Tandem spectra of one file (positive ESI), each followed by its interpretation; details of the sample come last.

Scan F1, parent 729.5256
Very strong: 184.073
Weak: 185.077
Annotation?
Probably PC 32:3, C40H74NO8P, as [M+H]+. What was isolated is the M+1 isotope of that ion. (p = 0.77). Retention 6.9 min. Collision energy 22.5.

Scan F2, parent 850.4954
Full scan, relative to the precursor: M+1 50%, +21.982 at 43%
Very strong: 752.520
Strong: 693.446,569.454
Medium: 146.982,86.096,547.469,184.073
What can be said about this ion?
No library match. No confident formula. Neutral losses: H3PO4 to 752.520. Small ions: 86.096 C5H12N+. Retention 6.9 min. Collision energy 22.5.

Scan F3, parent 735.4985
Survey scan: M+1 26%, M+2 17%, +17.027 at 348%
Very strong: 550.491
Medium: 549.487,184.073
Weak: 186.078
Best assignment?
Tentative composition C38H73NO10P+. What was isolated is the M+1 isotope of that ion. Retention 6.9 min. Collision energy 22.5.

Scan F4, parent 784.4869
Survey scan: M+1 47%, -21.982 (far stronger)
Very strong: 643.470,599.503
Strong: 164.008 [C2H8NNaO4P+],784.486 [precursor],741.446 [C41H67NaO8P+ (loss of C2H5N)],184.073
Medium: 339.289 [C21H39O3+],621.490 [C41H65O4+],120.966,185.077,186.077
Annotation?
Tentative composition C43H72NNaO8P+. Likely class: Glycerophospholipids. (p = 0.64). Retention 6.9 min. Collision energy 22.5.

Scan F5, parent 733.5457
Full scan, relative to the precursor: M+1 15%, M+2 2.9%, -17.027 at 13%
Very strong: 184.073 [C5H15NO4P+]
Strong: 185.077
Medium: 186.078,733.546 [precursor],549.487 [C35H65O4+]
Which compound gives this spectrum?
Tentative composition C39H78N2O8P+. This ion alone may not settle the call. (p = 0.83). Retention 7.0 min. Collision energy 22.5.

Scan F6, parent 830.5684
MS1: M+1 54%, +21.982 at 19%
Very strong: 184.073 [C5H15NO4P+]
Weak: 830.570 [precursor]
What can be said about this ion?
Tentative composition C48H81NO8P+. Likely class: Glycerophospholipids. (p = 0.87). Retention 7.0 min. Collision energy 22.5.

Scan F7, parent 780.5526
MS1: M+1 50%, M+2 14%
Very strong: 184.073 [C5H15NO4P+]
Medium: 780.553 [precursor]
What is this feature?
Probably PC 36:5, C44H78NO8P, as [M+H]+. (p = 0.84). Retention 7.0 min. Collision energy 22.5.

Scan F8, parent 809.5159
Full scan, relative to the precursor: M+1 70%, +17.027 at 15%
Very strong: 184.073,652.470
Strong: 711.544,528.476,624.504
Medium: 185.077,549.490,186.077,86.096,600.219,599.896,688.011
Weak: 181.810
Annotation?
Probably PS 38:6, C44H74NO10P, as [M+H]+. What was isolated is the M+1 isotope of that ion. (p = 0.81). Retention 7.0 min. Collision energy 22.5.

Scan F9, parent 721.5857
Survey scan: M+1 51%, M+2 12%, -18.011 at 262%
Very strong: 184.073 [C5H15NO4P+]
Medium: 186.078,185.077
Weak: 549.486
Best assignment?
C39H82N2O7P+; most likely C39H81N2O7P as [M+H]+. No structure assigned. (p = 0.74). Retention 7.1 min. Collision energy 22.5.

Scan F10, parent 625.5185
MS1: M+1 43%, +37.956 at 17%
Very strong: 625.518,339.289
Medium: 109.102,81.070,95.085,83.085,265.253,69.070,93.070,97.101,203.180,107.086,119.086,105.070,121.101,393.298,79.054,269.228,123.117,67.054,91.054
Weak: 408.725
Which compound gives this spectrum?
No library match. Ranked ion formulas (unconfirmed): C41H69O4+ 0.79. The first would be C41H68O4 as [M+H]+. If C41H69O4+: assigned ions: 393.298 C24H41O4+, 339.289 C21H39O3+, 269.228 C20H29+, 265.253 C18H33O+, 203.180 C15H23+, 123.117 C9H15+, 121.101 C9H13+, 119.086 C9H11+, 109.102 C8H13+, 107.086 C8H11+, 105.070 C8H9+, 97.101 C7H13+, 95.085 C7H11+, 93.070 C7H9+, 91.054 C7H7+, 83.085 C6H11+, 81.070 C6H9+, 79.054 C6H7+, 69.070 C5H9+, 67.054 C5H7+. Retention 7.1 min. Collision energy 22.5.

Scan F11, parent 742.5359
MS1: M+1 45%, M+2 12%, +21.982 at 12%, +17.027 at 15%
Very strong: 184.073 [C5H15NO4P+]
Medium: 742.537 [precursor]
What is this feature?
C41H77NO8P+; most likely C41H76NO8P as [M+H]+. No structure assigned. Likely class: Glycerophospholipids. (p = 0.95). Retention 7.1 min. Collision energy 22.5.

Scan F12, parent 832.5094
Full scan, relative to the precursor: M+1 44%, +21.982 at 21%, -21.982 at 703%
Very strong: 184.073,207.998 [C3H8NNaO6P+]
Strong: 647.500
Medium: 185.077,625.519,832.504 [precursor],120.966
Identity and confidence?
Tentative composition C44H76NNaO10P+. Likely class: Glycerophospholipids. (p = 0.64). Retention 7.1 min. Collision energy 22.5.

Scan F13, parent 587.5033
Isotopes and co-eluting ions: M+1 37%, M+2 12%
Very strong: 587.506 [precursor],313.275 [C19H37O3+]
Strong: 81.070 [C6H9+]
Medium: 95.086 [C7H11+],71.086 [C5H11+],121.101 [C9H13+],57.070 [C4H9+],407.719,358.931,239.237 [C16H31O+],93.070 [C7H9+],191.179 [C14H23+],60.888,82.886
What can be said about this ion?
Tentative composition C38H67O4+. This spectrum alone may not be enough to confirm it. (p = 0.78). Retention 7.1 min. Collision energy 22.5.

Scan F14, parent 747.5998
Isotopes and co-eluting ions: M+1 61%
Very strong: 184.073 [C5H15NO4P+]
Medium: 575.500
Which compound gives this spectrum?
C41H84N2O7P+; most likely C41H83N2O7P as [M+H]+. No structure assigned. (p = 0.81). Retention 7.1 min. Collision energy 22.5.

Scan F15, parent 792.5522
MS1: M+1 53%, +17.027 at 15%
Very strong: 184.073 [C5H15NO4P+]
Medium: 792.549 [precursor]
What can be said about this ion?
C45H79NO8P+; most likely C45H78NO8P as [M+H]+. No structure assigned. Likely class: Glycerophospholipids. This scan alone may not settle the call. (p = 0.77). Retention 7.1 min. Collision energy 22.5.

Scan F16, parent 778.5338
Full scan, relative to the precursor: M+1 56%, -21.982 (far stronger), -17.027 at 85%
Very strong: 595.469,146.982 [C2H5NaO4P+],778.538 [precursor],719.462 [C39H69NaO8P+ (loss of C3H9N)]
Strong: 691.431 [C37H65NaO8P+ (loss of C5H13N)],86.096 [C5H12N+]
Medium: 573.486,184.073,325.273 [C20H37O3+]
Weak: 339.289
What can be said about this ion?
Probably PC 34:3, C42H78NO8P, as [M+Na]+. This ion alone may not settle the call. (p = 0.76). Retention 7.2 min. Collision energy 22.5.

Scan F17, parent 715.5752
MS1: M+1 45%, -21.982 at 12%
Very strong: 184.073 [C5H15NO4P+]
What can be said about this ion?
Probably SM 35:2;O2, C40H79N2O6P, as [M+H]+. (p = 0.84). Retention 7.2 min. Collision energy 22.5.

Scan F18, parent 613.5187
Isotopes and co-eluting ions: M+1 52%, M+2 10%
Very strong: 613.519 [precursor],339.289 [C21H39O3+]
Strong: 95.086 [C7H11+],121.101 [C9H13+]
Medium: 93.070 [C7H9+],135.117 [C10H15+],109.101 [C8H13+],83.085 [C6H11+],107.085 [C8H11+],81.070 [C6H9+],123.117 [C9H15+],604.420,433.820,342.130,348.162,69.070 [C5H9+]
Best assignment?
Tentative composition C40H69O4+. (p = 0.77). Retention 7.2 min. Collision energy 22.5.

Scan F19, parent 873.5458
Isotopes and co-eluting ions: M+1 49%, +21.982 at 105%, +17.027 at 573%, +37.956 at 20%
Very strong: 613.520 [C40H69O4+]
Strong: 339.288 [C21H39O3+]
Medium: 184.073 [C9H12O4+•],753.517,519.345 [C27H52O7P+],77.088
Weak: 227.933,236.879
Annotation?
Probably PI 37:4, C46H81O13P, as [M+H]+. This ion alone may not settle the call. (p = 0.82). Retention 7.2 min. Collision energy 22.5.

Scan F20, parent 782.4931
Very strong: 184.073
Medium: 185.077,207.998 [C3H8NNaO6P+],186.078
Identity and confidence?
Tentative composition C40H74NNaO10P+. Likely class: Glycerophospholipids. This ion alone may not settle the call. (p = 0.80) The spectrum may be mixed. Retention 7.2 min. Collision energy 22.5.

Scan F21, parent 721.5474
Very strong: 184.073 [C5H15NO4P+]
Strong: 185.077
Medium: 186.078,721.552 [precursor]
Identity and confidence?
A weak lead: PC 30:1, C38H74NO8P, [M+NH4]+. This ion alone may not settle the call. (p = 0.52) The spectrum may be mixed. Retention 7.2 min. Collision energy 22.5.

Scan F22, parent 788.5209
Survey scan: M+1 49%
Very strong: 647.502 [C43H67O4+]
Medium: 184.074 [C5H15NO4P+],603.524,95.085 [C7H11+],81.070 [C6H9+]
Annotation?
Ion formula C45H75NO8P+; adduct and structure open. Likely class: Glycerophospholipids. This scan alone may not settle the call. (p = 0.95). Retention 7.3 min. Collision energy 22.5.

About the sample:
Source: Homo sapiens
Instrument: Thermo Q Exactive Orbitrap
Material: HepG2 cells
Time: 24 h
Method: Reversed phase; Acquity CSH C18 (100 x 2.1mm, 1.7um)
Strain: HepG2
Treatment: untreated control
Title: Monophasic lipidomics extraction in cancer cell line
Repository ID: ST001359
